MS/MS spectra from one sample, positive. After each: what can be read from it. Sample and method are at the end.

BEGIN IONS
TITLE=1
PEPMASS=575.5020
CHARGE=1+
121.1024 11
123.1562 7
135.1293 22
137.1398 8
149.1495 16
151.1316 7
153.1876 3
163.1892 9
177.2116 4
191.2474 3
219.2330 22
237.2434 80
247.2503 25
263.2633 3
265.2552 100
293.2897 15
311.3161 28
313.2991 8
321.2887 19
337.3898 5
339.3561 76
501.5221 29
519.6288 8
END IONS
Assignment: Tentative composition C37H67O4+. It comes off at 27.2 min.

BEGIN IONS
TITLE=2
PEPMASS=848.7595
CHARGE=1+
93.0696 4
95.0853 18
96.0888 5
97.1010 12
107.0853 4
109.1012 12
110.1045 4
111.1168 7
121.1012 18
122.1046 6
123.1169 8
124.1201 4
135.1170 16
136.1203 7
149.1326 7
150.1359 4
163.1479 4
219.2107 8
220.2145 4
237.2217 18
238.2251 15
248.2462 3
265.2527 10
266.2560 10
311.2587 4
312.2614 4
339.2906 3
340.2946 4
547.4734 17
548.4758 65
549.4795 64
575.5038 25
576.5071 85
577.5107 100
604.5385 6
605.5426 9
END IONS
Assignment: Tentative composition C53H100NO6+. The selected precursor is its M+2 isotope peak. It comes off at 27.2 min.

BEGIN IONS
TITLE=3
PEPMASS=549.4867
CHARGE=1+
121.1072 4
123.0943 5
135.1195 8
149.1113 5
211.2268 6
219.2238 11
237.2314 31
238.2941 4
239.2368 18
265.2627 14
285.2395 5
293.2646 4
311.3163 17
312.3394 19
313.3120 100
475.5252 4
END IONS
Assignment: Tentative composition C35H65O4+. It comes off at 27.4 min.

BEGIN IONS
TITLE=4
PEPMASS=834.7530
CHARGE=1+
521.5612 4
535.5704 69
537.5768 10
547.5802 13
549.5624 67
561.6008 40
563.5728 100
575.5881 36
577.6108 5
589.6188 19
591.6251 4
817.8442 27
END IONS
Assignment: Tentative composition C52H100NO6+. It comes off at 27.5 min.

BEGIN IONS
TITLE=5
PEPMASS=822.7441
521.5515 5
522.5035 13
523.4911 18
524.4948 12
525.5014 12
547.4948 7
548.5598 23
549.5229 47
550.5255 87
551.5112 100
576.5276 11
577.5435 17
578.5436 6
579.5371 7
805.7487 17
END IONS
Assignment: Tentative composition C51H98NO6+. The selected precursor is its M+2 isotope peak. It comes off at 27.4 min.

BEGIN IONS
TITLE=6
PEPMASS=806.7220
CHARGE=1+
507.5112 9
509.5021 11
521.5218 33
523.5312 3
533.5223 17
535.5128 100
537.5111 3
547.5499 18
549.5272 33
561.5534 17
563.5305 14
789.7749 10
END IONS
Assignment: Tentative composition C50H96NO6+. It comes off at 27.1 min.

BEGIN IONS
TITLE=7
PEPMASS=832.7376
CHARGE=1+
521.5757 6
533.5330 17
535.5534 30
547.5536 47
549.5506 10
559.5754 9
561.5627 100 C38H73O2+
563.5621 8
573.5620 11 C39H73O2+
575.5748 24 C39H75O2+
587.5819 8
589.5928 8 C40H77O2+
797.7872 6
815.8298 31
END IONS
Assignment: Tentative composition C52H98NO6+. It comes off at 27.1 min.

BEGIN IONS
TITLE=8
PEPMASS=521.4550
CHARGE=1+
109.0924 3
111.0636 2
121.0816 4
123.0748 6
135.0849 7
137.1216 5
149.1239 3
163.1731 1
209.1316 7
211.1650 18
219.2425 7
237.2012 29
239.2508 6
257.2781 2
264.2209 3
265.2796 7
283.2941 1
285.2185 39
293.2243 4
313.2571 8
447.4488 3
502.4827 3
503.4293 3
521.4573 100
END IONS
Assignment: Ion formula C33H61O4+; adduct and structure open. This scan alone may not settle the call. It comes off at 27.3 min.

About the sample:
Sample origin: Homo sapiens
MS platform: LTQ Orbitrap Velos
Preparation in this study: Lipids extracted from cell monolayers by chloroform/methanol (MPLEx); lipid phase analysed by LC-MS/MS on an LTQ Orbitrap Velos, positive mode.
This injection: material: hepatocarcinoma cell line cells; time: 48 h; extract: chloroform/methanol lipid phase (MPLEx); treatment: Ebola virus infection; method: lipidomics LC-MS/MS positive mode, LTQ Orbitrap Velos
Title: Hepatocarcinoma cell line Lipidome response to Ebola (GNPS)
